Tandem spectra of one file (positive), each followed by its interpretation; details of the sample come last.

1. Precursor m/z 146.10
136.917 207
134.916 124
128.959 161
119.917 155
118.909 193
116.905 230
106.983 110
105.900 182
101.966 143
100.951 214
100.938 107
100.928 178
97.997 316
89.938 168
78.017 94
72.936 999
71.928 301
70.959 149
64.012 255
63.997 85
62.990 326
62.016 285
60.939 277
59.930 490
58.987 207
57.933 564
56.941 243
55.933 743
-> Reads as inorganic or metal-containing ion. A better scan would help confirm this. Confidence 0.78. It comes off at 1.3 min.

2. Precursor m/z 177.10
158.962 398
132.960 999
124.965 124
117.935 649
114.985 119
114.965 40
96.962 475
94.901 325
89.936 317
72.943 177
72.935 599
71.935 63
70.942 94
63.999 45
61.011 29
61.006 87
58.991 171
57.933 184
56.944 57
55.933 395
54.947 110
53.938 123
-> Reads as inorganic or metal-containing ion. Confidence 0.80. It comes off at 1.3 min.

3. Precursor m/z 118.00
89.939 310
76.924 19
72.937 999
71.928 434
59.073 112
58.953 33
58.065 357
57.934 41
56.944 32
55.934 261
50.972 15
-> Reads as inorganic or metal-containing ion. Confidence 0.80. It comes off at 1.3 min.

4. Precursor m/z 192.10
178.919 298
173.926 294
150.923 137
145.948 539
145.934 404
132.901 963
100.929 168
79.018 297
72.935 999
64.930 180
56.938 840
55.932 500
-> Reads as inorganic or metal-containing ion. Confidence 0.80. It comes off at 1.3 min.

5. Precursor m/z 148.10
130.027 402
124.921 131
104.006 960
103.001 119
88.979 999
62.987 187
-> Reads as inorganic or metal-containing ion. A better scan would help confirm this. Confidence 0.78. It comes off at 1.3 min.

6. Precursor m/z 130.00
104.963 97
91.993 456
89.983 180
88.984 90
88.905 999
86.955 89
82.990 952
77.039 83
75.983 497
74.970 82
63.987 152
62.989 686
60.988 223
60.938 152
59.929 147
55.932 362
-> Reads as inorganic or metal-containing ion. A better scan would help confirm this. Confidence 0.78. It comes off at 1.3 min.

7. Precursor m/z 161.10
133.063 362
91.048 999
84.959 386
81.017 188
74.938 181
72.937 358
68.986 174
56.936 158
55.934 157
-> Reads as inorganic or metal-containing ion. A better scan would help confirm this. Confidence 0.78. It comes off at 1.3 min.

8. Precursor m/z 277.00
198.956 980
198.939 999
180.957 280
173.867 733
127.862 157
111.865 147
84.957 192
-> Reads as inorganic or metal-containing ion. A better scan would help confirm this. Confidence 0.78. It comes off at 1.3 min.

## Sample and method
Instrument: ABI Sciex 5600 TripleTOF
Sample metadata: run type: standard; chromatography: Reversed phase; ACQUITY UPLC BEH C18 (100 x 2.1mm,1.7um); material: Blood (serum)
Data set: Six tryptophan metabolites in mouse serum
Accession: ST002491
